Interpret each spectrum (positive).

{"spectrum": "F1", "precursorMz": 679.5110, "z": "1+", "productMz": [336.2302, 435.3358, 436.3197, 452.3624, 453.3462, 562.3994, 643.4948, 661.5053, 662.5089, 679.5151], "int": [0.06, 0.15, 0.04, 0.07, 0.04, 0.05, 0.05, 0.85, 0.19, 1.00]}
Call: Tentatively O=C1CCCCC(=O)NCCCCCCNC(=O)CCCCC(=O)NCCCCCCNC(=O)CCCCC(=O)NCCCCCCN1 (C36H66N6O6, [M+H]+). Retention time: 4253 s.
Ranked candidates for C36H66N6O6 [M+H]+: O=C1CCCCC(=O)NCCCCCCNC(=O)CCCCC(=O)NCCCCCCNC(=O)CCCCC(=O)NCCCCCCN1: 64%; other: 36%
Annotated peaks: 679.5151 C36H67N6O6+ (precursor); 661.5053 C36H65N6O5+; 643.4948 C36H63N6O4+; 453.3462 C24H45N4O4+; 452.3624 C24H46N5O3+; 436.3197 C24H42N3O4+; 435.3358 C24H43N4O3+

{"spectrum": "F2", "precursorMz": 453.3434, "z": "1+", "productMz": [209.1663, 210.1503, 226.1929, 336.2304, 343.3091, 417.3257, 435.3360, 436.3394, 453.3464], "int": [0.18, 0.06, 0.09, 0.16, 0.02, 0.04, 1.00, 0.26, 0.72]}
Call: Tentatively O=C1CCCCC(=O)NCCCCCCNC(=O)CCCCC(=O)NCCCCCCN1 (C24H44N4O4, [M+H]+). Retention time: 4258 s.
Ranked candidates for C24H44N4O4 [M+H]+: O=C1CCCCC(=O)NCCCCCCNC(=O)CCCCC(=O)NCCCCCCN1: 65%; O=C1CCCCCNC(=O)CCCCCNC(=O)CCCCCNC(=O)CCCCCN1: 8%; other: 27%
Annotated peaks: 453.3464 C24H45N4O4+ (precursor); 435.3360 C24H43N4O3+; 210.1503 C12H20NO2+; 209.1663 C12H21N2O+

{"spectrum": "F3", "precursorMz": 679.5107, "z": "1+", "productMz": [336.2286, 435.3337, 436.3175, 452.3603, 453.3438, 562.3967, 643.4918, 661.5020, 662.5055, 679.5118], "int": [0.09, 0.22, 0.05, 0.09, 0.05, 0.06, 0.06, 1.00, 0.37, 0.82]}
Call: Tentatively O=C1CCCCC(=O)NCCCCCCNC(=O)CCCCC(=O)NCCCCCCNC(=O)CCCCC(=O)NCCCCCCN1 (C36H66N6O6, [M+H]+). Retention time: 4265 s.
Ranked candidates for C36H66N6O6 [M+H]+: O=C1CCCCC(=O)NCCCCCCNC(=O)CCCCC(=O)NCCCCCCNC(=O)CCCCC(=O)NCCCCCCN1: 63%; other: 37%
Annotated peaks: 679.5118 C36H67N6O6+ (precursor); 661.5020 C36H65N6O5+; 643.4918 C36H63N6O4+; 562.3967 C30H52N5O5+; 453.3438 C24H45N4O4+; 452.3603 C24H46N5O3+; 436.3175 C24H42N3O4+; 435.3337 C24H43N4O3+; 336.2286 C18H30N3O3+

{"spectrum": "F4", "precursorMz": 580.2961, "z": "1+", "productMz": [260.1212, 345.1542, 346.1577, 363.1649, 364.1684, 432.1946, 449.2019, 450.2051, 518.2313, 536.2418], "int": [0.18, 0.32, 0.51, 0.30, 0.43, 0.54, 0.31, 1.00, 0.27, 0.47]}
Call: Ion formula probably C26H46NO13+. A better scan would help confirm this. Retention time: 4280 s.

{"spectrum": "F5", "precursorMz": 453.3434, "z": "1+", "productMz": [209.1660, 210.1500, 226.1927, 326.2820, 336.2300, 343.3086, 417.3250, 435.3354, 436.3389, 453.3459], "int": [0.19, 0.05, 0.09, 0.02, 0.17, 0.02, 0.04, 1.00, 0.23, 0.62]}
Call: Tentatively O=C1CCCCC(=O)NCCCCCCNC(=O)CCCCC(=O)NCCCCCCN1 (C24H44N4O4, [M+H]+). Retention time: 4294 s.
Ranked candidates for C24H44N4O4 [M+H]+: O=C1CCCCC(=O)NCCCCCCNC(=O)CCCCC(=O)NCCCCCCN1: 65%; O=C1CCCCCNC(=O)CCCCCNC(=O)CCCCCNC(=O)CCCCCN1: 8%; other: 27%
Annotated peaks: 453.3459 C24H45N4O4+ (precursor); 435.3354 C24H43N4O3+; 210.1500 C12H20NO2+; 209.1660 C12H21N2O+

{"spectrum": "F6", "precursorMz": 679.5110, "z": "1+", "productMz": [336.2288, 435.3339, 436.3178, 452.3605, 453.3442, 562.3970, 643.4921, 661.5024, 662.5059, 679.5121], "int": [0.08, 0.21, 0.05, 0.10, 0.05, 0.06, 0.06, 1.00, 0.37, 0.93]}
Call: Tentatively O=C1CCCCC(=O)NCCCCCCNC(=O)CCCCC(=O)NCCCCCCNC(=O)CCCCC(=O)NCCCCCCN1 (C36H66N6O6, [M+H]+). Retention time: 4306 s.
Ranked candidates for C36H66N6O6 [M+H]+: O=C1CCCCC(=O)NCCCCCCNC(=O)CCCCC(=O)NCCCCCCNC(=O)CCCCC(=O)NCCCCCCN1: 63%; other: 37%
Annotated peaks: 679.5121 C36H67N6O6+ (precursor); 661.5024 C36H65N6O5+; 643.4921 C36H63N6O4+; 562.3970 C30H52N5O5+; 453.3442 C24H45N4O4+; 452.3605 C24H46N5O3+; 436.3178 C24H42N3O4+; 435.3339 C24H43N4O3+; 336.2288 C18H30N3O3+

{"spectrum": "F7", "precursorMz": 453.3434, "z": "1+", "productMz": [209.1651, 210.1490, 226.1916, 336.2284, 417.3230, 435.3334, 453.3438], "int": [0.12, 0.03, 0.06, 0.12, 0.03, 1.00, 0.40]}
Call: Tentatively O=C1CCCCC(=O)NCCCCCCNC(=O)CCCCC(=O)NCCCCCCN1 (C24H44N4O4, [M+H]+). Retention time: 4309 s.
Ranked candidates for C24H44N4O4 [M+H]+: O=C1CCCCC(=O)NCCCCCCNC(=O)CCCCC(=O)NCCCCCCN1: 64%; O=C1CCCCCNC(=O)CCCCCNC(=O)CCCCCNC(=O)CCCCCN1: 8%; other: 28%
Annotated peaks: 453.3438 C24H45N4O4+ (precursor); 435.3334 C24H43N4O3+; 336.2284 C18H30N3O3+; 226.1916 C12H24N3O+; 209.1651 C12H21N2O+

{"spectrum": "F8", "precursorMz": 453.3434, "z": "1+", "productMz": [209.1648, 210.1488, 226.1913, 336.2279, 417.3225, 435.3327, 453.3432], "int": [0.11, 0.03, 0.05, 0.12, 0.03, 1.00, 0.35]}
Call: Tentatively O=C1CCCCC(=O)NCCCCCCNC(=O)CCCCC(=O)NCCCCCCN1 (C24H44N4O4, [M+H]+). Likely class: Lactams. Retention time: 4341 s.
Ranked candidates for C24H44N4O4 [M+H]+: O=C1CCCCC(=O)NCCCCCCNC(=O)CCCCC(=O)NCCCCCCN1: 64%; O=C1CCCCCNC(=O)CCCCCNC(=O)CCCCCNC(=O)CCCCCN1: 8%; other: 28%
Annotated peaks: 453.3432 C24H45N4O4+ (precursor); 435.3327 C24H43N4O3+; 336.2279 C18H30N3O3+; 226.1913 C12H24N3O+; 209.1648 C12H21N2O+

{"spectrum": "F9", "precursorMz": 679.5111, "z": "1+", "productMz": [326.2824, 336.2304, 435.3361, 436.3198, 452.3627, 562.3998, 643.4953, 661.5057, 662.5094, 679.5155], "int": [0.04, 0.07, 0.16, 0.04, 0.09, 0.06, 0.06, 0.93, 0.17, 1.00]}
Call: Tentatively O=C1CCCCC(=O)NCCCCCCNC(=O)CCCCC(=O)NCCCCCCNC(=O)CCCCC(=O)NCCCCCCN1 (C36H66N6O6, [M+H]+). Retention time: 4346 s.
Ranked candidates for C36H66N6O6 [M+H]+: O=C1CCCCC(=O)NCCCCCCNC(=O)CCCCC(=O)NCCCCCCNC(=O)CCCCC(=O)NCCCCCCN1: 64%; other: 36%
Annotated peaks: 679.5155 C36H67N6O6+ (precursor); 661.5057 C36H65N6O5+; 452.3627 C24H46N5O3+; 436.3198 C24H42N3O4+; 435.3361 C26H45NO4+•

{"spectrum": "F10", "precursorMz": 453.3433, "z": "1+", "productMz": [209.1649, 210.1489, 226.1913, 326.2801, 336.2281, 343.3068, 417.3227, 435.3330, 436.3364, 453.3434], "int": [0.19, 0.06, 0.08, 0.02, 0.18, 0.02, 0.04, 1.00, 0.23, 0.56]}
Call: Tentatively O=C1CCCCC(=O)NCCCCCCNC(=O)CCCCC(=O)NCCCCCCN1 (C24H44N4O4, [M+H]+). Retention time: 4357 s.
Ranked candidates for C24H44N4O4 [M+H]+: O=C1CCCCC(=O)NCCCCCCNC(=O)CCCCC(=O)NCCCCCCN1: 65%; O=C1CCCCCNC(=O)CCCCCNC(=O)CCCCCNC(=O)CCCCCN1: 8%; other: 27%
Annotated peaks: 453.3434 C24H45N4O4+ (precursor); 435.3330 C24H43N4O3+; 336.2281 C18H30N3O3+; 226.1913 C12H24N3O+; 210.1489 C12H20NO2+; 209.1649 C12H21N2O+

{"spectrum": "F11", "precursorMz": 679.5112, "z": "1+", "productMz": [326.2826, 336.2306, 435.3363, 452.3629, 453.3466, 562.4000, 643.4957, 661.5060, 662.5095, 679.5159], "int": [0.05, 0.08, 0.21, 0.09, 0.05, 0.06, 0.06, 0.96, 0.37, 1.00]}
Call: Ion formula probably C36H67N6O6+. Retention time: 4369 s.

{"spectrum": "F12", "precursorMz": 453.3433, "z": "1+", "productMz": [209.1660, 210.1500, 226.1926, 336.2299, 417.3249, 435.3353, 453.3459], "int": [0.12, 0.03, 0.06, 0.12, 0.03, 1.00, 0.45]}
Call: Tentatively O=C1CCCCC(=O)NCCCCCCNC(=O)CCCCC(=O)NCCCCCCN1 (C24H44N4O4, [M+H]+). Retention time: 4373 s.
Ranked candidates for C24H44N4O4 [M+H]+: O=C1CCCCC(=O)NCCCCCCNC(=O)CCCCC(=O)NCCCCCCN1: 64%; O=C1CCCCCNC(=O)CCCCCNC(=O)CCCCCNC(=O)CCCCCN1: 8%; other: 28%
Annotated peaks: 453.3459 C24H45N4O4+ (precursor); 435.3353 C24H43N4O3+; 209.1660 C12H21N2O+

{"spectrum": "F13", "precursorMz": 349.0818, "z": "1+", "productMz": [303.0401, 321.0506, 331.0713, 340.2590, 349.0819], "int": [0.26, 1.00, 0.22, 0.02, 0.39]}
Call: Formula candidates: C19H13N2O5+, score 0.66; C17H18O6P+, score 0.19. The first would be C19H12N2O5 as [M+H]+. Assuming C19H13N2O5+: main product ions: 331.0713 C19H11N2O4+, 321.0506 C17H9N2O5+. Precursor loses H2O to 331.0713, C2H4 to 321.0506, C2H6O to 303.0401. Retention time: 4393 s.

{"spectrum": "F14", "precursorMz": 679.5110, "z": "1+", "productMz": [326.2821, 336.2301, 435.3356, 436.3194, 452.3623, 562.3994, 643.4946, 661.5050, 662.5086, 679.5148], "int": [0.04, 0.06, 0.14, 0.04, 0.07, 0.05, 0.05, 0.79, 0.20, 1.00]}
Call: Tentatively O=C1CCCCC(=O)NCCCCCCNC(=O)CCCCC(=O)NCCCCCCNC(=O)CCCCC(=O)NCCCCCCN1 (C36H66N6O6, [M+H]+). Retention time: 4412 s.
Ranked candidates for C36H66N6O6 [M+H]+: O=C1CCCCC(=O)NCCCCCCNC(=O)CCCCC(=O)NCCCCCCNC(=O)CCCCC(=O)NCCCCCCN1: 64%; other: 36%
Annotated peaks: 679.5148 C36H67N6O6+ (precursor); 661.5050 C36H65N6O5+; 643.4946 C36H63N6O4+; 452.3623 C24H46N5O3+; 436.3194 C24H42N3O4+; 435.3356 C24H43N4O3+

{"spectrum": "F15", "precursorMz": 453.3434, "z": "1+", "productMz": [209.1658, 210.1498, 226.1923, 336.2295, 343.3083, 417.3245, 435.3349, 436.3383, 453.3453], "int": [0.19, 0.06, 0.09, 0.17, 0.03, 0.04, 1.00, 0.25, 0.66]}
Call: Tentatively O=C1CCCCC(=O)NCCCCCCNC(=O)CCCCC(=O)NCCCCCCN1 (C24H44N4O4, [M+H]+). Retention time: 4423 s.
Ranked candidates for C24H44N4O4 [M+H]+: O=C1CCCCC(=O)NCCCCCCNC(=O)CCCCC(=O)NCCCCCCN1: 65%; O=C1CCCCCNC(=O)CCCCCNC(=O)CCCCCNC(=O)CCCCCN1: 8%; other: 27%
Annotated peaks: 453.3453 C24H45N4O4+ (precursor); 435.3349 C24H43N4O3+; 417.3245 C24H41N4O2+; 226.1923 C12H24N3O+; 210.1498 C12H20NO2+; 209.1658 C12H21N2O+

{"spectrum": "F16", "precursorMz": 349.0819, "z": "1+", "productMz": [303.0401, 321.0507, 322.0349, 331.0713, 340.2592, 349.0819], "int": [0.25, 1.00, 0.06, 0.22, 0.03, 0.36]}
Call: Formula candidates: C19H13N2O5+, score 0.63; C17H18O6P+, score 0.23. The first would be C19H12N2O5 as [M+H]+. Assuming C19H13N2O5+: fragments: 331.0713 C19H11N2O4+, 321.0507 C17H9N2O5+. Precursor loses H2O to 331.0713, C2H4 to 321.0507, C2H6O to 303.0401. Retention time: 4431 s.

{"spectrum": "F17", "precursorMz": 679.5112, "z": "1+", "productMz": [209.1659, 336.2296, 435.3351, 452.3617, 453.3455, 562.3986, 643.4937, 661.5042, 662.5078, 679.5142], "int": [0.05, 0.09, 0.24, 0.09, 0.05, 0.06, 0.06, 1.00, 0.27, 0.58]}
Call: Tentatively O=C1CCCCC(=O)NCCCCCCNC(=O)CCCCC(=O)NCCCCCCNC(=O)CCCCC(=O)NCCCCCCN1 (C36H66N6O6, [M+H]+). Retention time: 4439 s.
Ranked candidates for C36H66N6O6 [M+H]+: O=C1CCCCC(=O)NCCCCCCNC(=O)CCCCC(=O)NCCCCCCNC(=O)CCCCC(=O)NCCCCCCN1: 64%; other: 36%
Annotated peaks: 679.5142 C36H67N6O6+ (precursor); 661.5042 C36H65N6O5+; 643.4937 C36H63N6O4+; 562.3986 C30H52N5O5+; 453.3455 C24H45N4O4+; 452.3617 C24H46N5O3+; 435.3351 C24H43N4O3+; 209.1659 C12H21N2O+

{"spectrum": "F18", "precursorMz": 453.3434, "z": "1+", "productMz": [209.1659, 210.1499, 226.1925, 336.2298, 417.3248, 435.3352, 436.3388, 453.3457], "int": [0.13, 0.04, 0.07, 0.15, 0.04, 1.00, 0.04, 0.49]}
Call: Tentatively O=C1CCCCC(=O)NCCCCCCNC(=O)CCCCC(=O)NCCCCCCN1 (C24H44N4O4, [M+H]+). Retention time: 4443 s.
Ranked candidates for C24H44N4O4 [M+H]+: O=C1CCCCC(=O)NCCCCCCNC(=O)CCCCC(=O)NCCCCCCN1: 65%; O=C1CCCCCNC(=O)CCCCCNC(=O)CCCCCNC(=O)CCCCCN1: 8%; other: 27%
Annotated peaks: 453.3457 C24H45N4O4+ (precursor); 435.3352 C24H43N4O3+; 210.1499 C12H20NO2+; 209.1659 C12H21N2O+

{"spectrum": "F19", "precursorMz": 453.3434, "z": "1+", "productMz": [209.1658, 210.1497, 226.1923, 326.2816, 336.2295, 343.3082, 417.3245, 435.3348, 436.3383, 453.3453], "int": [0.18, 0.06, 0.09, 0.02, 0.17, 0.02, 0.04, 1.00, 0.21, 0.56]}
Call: Tentatively O=C1CCCCC(=O)NCCCCCCNC(=O)CCCCC(=O)NCCCCCCN1 (C24H44N4O4, [M+H]+). Retention time: 4458 s.
Ranked candidates for C24H44N4O4 [M+H]+: O=C1CCCCC(=O)NCCCCCCNC(=O)CCCCC(=O)NCCCCCCN1: 65%; O=C1CCCCCNC(=O)CCCCCNC(=O)CCCCCNC(=O)CCCCCN1: 8%; other: 27%
Annotated peaks: 453.3453 C24H45N4O4+ (precursor); 435.3348 C24H43N4O3+; 226.1923 C12H24N3O+; 210.1497 C12H20NO2+; 209.1658 C12H21N2O+

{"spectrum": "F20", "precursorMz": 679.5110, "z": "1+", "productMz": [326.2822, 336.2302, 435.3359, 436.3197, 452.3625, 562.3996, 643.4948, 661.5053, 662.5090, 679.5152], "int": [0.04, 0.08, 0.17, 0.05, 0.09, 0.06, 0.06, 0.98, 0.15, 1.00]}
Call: Tentatively O=C1CCCCC(=O)NCCCCCCNC(=O)CCCCC(=O)NCCCCCCNC(=O)CCCCC(=O)NCCCCCCN1 (C36H66N6O6, [M+H]+). Retention time: 4479 s.
Ranked candidates for C36H66N6O6 [M+H]+: O=C1CCCCC(=O)NCCCCCCNC(=O)CCCCC(=O)NCCCCCCNC(=O)CCCCC(=O)NCCCCCCN1: 64%; other: 36%
Annotated peaks: 679.5152 C36H67N6O6+ (precursor); 661.5053 C36H65N6O5+; 643.4948 C36H63N6O4+; 452.3625 C24H46N5O3+; 436.3197 C24H42N3O4+; 435.3359 C24H43N4O3+

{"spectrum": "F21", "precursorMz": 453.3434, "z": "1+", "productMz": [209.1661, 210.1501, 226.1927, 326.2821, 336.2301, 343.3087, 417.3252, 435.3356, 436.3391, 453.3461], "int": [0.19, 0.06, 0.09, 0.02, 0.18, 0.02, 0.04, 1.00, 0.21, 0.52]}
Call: Tentatively O=C1CCCCC(=O)NCCCCCCNC(=O)CCCCC(=O)NCCCCCCN1 (C24H44N4O4, [M+H]+). Retention time: 4490 s.
Ranked candidates for C24H44N4O4 [M+H]+: O=C1CCCCC(=O)NCCCCCCNC(=O)CCCCC(=O)NCCCCCCN1: 65%; O=C1CCCCCNC(=O)CCCCCNC(=O)CCCCCNC(=O)CCCCCN1: 8%; other: 27%
Annotated peaks: 453.3461 C24H45N4O4+ (precursor); 435.3356 C24H43N4O3+; 417.3252 C24H41N4O2+; 210.1501 C12H20NO2+; 209.1661 C12H21N2O+

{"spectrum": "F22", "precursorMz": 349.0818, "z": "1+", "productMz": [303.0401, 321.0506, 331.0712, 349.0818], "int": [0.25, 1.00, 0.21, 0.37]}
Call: Formula candidates: C19H13N2O5+, score 0.67; C17H18O6P+, score 0.19. The first would be C19H12N2O5 as [M+H]+. Assuming C19H13N2O5+: peaks explained: 331.0712 C19H11N2O4+, 321.0506 C17H9N2O5+. Precursor loses H2O to 331.0712, C2H4 to 321.0506, C2H6O to 303.0401. Retention time: 4503 s.

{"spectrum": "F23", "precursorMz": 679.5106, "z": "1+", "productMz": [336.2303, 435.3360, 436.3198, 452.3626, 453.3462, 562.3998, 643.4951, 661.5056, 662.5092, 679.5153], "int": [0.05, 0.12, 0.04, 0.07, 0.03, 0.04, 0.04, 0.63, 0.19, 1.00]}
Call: Tentatively O=C1CCCCC(=O)NCCCCCCNC(=O)CCCCC(=O)NCCCCCCNC(=O)CCCCC(=O)NCCCCCCN1 (C36H66N6O6, [M+H]+). Retention time: 4510 s.
Ranked candidates for C36H66N6O6 [M+H]+: O=C1CCCCC(=O)NCCCCCCNC(=O)CCCCC(=O)NCCCCCCNC(=O)CCCCC(=O)NCCCCCCN1: 63%; other: 37%
Annotated peaks: 679.5153 C36H67N6O6+ (precursor); 661.5056 C36H65N6O5+; 453.3462 C24H45N4O4+; 452.3626 C24H46N5O3+; 436.3198 C24H42N3O4+; 435.3360 C24H43N4O3+

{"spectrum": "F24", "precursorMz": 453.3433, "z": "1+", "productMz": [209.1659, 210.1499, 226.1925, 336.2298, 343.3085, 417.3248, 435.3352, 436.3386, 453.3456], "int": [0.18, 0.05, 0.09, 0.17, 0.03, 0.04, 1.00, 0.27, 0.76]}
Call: Tentatively O=C1CCCCC(=O)NCCCCCCNC(=O)CCCCC(=O)NCCCCCCN1 (C24H44N4O4, [M+H]+). Likely class: Lactams. Retention time: 4520 s.
Ranked candidates for C24H44N4O4 [M+H]+: O=C1CCCCC(=O)NCCCCCCNC(=O)CCCCC(=O)NCCCCCCN1: 65%; O=C1CCCCCNC(=O)CCCCCNC(=O)CCCCCNC(=O)CCCCCN1: 8%; other: 27%
Annotated peaks: 453.3456 C24H45N4O4+ (precursor); 435.3352 C24H43N4O3+; 210.1499 C12H20NO2+; 209.1659 C12H21N2O+

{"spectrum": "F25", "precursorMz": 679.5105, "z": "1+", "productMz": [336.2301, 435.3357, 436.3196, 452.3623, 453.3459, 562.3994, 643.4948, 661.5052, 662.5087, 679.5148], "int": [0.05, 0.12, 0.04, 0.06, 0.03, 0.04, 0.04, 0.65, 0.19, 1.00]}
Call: Tentatively O=C1CCCCC(=O)NCCCCCCNC(=O)CCCCC(=O)NCCCCCCNC(=O)CCCCC(=O)NCCCCCCN1 (C36H66N6O6, [M+H]+). Retention time: 4540 s.
Ranked candidates for C36H66N6O6 [M+H]+: O=C1CCCCC(=O)NCCCCCCNC(=O)CCCCC(=O)NCCCCCCNC(=O)CCCCC(=O)NCCCCCCN1: 63%; other: 37%
Annotated peaks: 679.5148 C36H67N6O6+ (precursor); 661.5052 C36H65N6O5+; 643.4948 C36H63N6O4+; 453.3459 C24H45N4O4+; 452.3623 C24H46N5O3+; 436.3196 C24H42N3O4+; 435.3357 C24H43N4O3+

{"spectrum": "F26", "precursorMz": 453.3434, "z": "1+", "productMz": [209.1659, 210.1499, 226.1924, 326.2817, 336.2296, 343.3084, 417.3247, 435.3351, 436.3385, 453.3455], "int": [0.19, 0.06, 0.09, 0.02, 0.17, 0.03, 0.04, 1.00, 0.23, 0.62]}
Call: Tentatively O=C1CCCCC(=O)NCCCCCCNC(=O)CCCCC(=O)NCCCCCCN1 (C24H44N4O4, [M+H]+). Retention time: 4551 s.
Ranked candidates for C24H44N4O4 [M+H]+: O=C1CCCCC(=O)NCCCCCCNC(=O)CCCCC(=O)NCCCCCCN1: 65%; O=C1CCCCCNC(=O)CCCCCNC(=O)CCCCCNC(=O)CCCCCN1: 8%; other: 27%
Annotated peaks: 453.3455 C24H45N4O4+ (precursor); 435.3351 C24H43N4O3+; 417.3247 C24H41N4O2+; 226.1924 C12H24N3O+; 210.1499 C12H20NO2+; 209.1659 C12H21N2O+

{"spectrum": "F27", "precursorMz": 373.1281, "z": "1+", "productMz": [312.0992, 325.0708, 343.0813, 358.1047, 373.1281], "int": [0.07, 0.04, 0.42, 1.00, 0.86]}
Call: Ion C20H21O7+, likely [M+H]+ of C20H20O7; structure open. Likely class: Flavonoids. Retention time: 4566 s.
Ranked candidates for C20H20O7 [M+H]+: Quercetin Pentamethyl Ether, COc1cc(OC)c2c(=O)c(OC)c(-c3ccc(OC)c(OC)c3)oc2c1: 26%; Tangeritin, COc1ccc(-c2cc(=O)c3c(OC)c(OC)c(OC)c(OC)c3o2)cc1: 4%; 3,4',5,6,7-Pentamethoxyflavone, COc1ccc(-c2oc3cc(OC)c(OC)c(OC)c3c(=O)c2OC)cc1: 3%; Auranetin, COc1ccc(-c2oc3c(OC)c(OC)c(OC)cc3c(=O)c2OC)cc1: 3%; other: 64%
Annotated peaks: 373.1281 C20H21O7+ (precursor); 358.1047 C19H18O7+•; 343.0813 C18H15O7+; 325.0708 C18H13O6+

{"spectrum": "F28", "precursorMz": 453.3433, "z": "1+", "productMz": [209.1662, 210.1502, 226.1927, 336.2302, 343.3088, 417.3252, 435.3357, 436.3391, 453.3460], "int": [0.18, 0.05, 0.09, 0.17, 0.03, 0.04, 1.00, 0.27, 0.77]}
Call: Tentatively O=C1CCCCC(=O)NCCCCCCNC(=O)CCCCC(=O)NCCCCCCN1 (C24H44N4O4, [M+H]+). Likely class: Lactams. Retention time: 4587 s.
Ranked candidates for C24H44N4O4 [M+H]+: O=C1CCCCC(=O)NCCCCCCNC(=O)CCCCC(=O)NCCCCCCN1: 65%; O=C1CCCCCNC(=O)CCCCCNC(=O)CCCCCNC(=O)CCCCCN1: 8%; other: 27%
Annotated peaks: 453.3460 C24H45N4O4+ (precursor); 435.3357 C24H43N4O3+; 210.1502 C12H20NO2+; 209.1662 C12H21N2O+

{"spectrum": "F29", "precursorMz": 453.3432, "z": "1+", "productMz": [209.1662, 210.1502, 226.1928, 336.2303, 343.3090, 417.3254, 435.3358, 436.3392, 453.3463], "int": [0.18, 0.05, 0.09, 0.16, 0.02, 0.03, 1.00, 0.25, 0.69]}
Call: Tentatively O=C1CCCCC(=O)NCCCCCCNC(=O)CCCCC(=O)NCCCCCCN1 (C24H44N4O4, [M+H]+). Retention time: 4622 s.
Ranked candidates for C24H44N4O4 [M+H]+: O=C1CCCCC(=O)NCCCCCCNC(=O)CCCCC(=O)NCCCCCCN1: 65%; O=C1CCCCCNC(=O)CCCCCNC(=O)CCCCCNC(=O)CCCCCN1: 8%; other: 27%
Annotated peaks: 453.3463 C24H45N4O4+ (precursor); 435.3358 C24H43N4O3+; 210.1502 C12H20NO2+; 209.1662 C12H21N2O+

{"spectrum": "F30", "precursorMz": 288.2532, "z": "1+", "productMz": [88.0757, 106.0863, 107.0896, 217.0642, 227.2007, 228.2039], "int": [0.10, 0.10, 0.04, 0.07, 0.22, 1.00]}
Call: The ion is C16H34NO3+. Much of the strong signal is not assigned to this ion. Retention time: 4630 s.

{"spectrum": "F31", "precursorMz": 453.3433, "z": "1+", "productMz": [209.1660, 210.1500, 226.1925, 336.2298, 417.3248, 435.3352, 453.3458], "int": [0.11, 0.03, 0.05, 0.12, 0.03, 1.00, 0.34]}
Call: Tentatively O=C1CCCCC(=O)NCCCCCCNC(=O)CCCCC(=O)NCCCCCCN1 (C24H44N4O4, [M+H]+). Retention time: 4638 s.
Ranked candidates for C24H44N4O4 [M+H]+: O=C1CCCCC(=O)NCCCCCCNC(=O)CCCCC(=O)NCCCCCCN1: 64%; O=C1CCCCCNC(=O)CCCCCNC(=O)CCCCCNC(=O)CCCCCN1: 8%; other: 28%
Annotated peaks: 453.3458 C24H45N4O4+ (precursor); 435.3352 C24H43N4O3+; 209.1660 C12H21N2O+

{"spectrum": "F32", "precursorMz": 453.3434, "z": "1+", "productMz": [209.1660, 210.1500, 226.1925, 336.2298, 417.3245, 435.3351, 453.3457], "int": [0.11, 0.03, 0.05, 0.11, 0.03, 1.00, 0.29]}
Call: Tentatively O=C1CCCCC(=O)NCCCCCCNC(=O)CCCCC(=O)NCCCCCCN1 (C24H44N4O4, [M+H]+). Likely class: Lactams. Retention time: 4668 s.
Ranked candidates for C24H44N4O4 [M+H]+: O=C1CCCCC(=O)NCCCCCCNC(=O)CCCCC(=O)NCCCCCCN1: 64%; O=C1CCCCCNC(=O)CCCCCNC(=O)CCCCCNC(=O)CCCCCN1: 8%; other: 28%
Annotated peaks: 453.3457 C24H45N4O4+ (precursor); 435.3351 C24H43N4O3+; 226.1925 C12H24N3O+; 209.1660 C12H21N2O+

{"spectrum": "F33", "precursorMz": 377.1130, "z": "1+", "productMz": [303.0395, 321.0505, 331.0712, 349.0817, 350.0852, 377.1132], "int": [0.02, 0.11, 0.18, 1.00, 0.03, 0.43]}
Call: Formula candidates: C21H17N2O5+, score 0.57. The first would be C21H16N2O5 as [M+H]+. Assuming C21H17N2O5+: assigned ions: 349.0817 C19H13N2O5+, 331.0712 C19H11N2O4+, 321.0505 C17H9N2O5+. Precursor loses C2H4 to 349.0817, C2H6O to 331.0712, C4H8 to 321.0505. Retention time: 4676 s.

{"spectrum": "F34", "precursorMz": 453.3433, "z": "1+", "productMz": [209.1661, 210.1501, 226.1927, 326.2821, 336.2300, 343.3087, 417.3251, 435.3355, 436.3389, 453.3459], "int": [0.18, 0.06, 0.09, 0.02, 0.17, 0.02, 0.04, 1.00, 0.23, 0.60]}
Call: Tentatively O=C1CCCCC(=O)NCCCCCCNC(=O)CCCCC(=O)NCCCCCCN1 (C24H44N4O4, [M+H]+). Retention time: 4683 s.
Ranked candidates for C24H44N4O4 [M+H]+: O=C1CCCCC(=O)NCCCCCCNC(=O)CCCCC(=O)NCCCCCCN1: 65%; O=C1CCCCCNC(=O)CCCCCNC(=O)CCCCCNC(=O)CCCCCN1: 8%; other: 27%
Annotated peaks: 453.3459 C24H45N4O4+ (precursor); 435.3355 C24H43N4O3+; 210.1501 C12H20NO2+; 209.1661 C12H21N2O+

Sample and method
Source given for the study: environmental samples
MS platform: LTQ Orbitrap Velos Pro
Preparation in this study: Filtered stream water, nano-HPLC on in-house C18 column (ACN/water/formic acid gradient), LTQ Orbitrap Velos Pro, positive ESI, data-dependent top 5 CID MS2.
Setting: Alex Branch stream
Material: stream water
Treatment: DBNPA biocide
Time: day 14
Health: hydraulic fracturing impacted
Microcosm type: biotic
Data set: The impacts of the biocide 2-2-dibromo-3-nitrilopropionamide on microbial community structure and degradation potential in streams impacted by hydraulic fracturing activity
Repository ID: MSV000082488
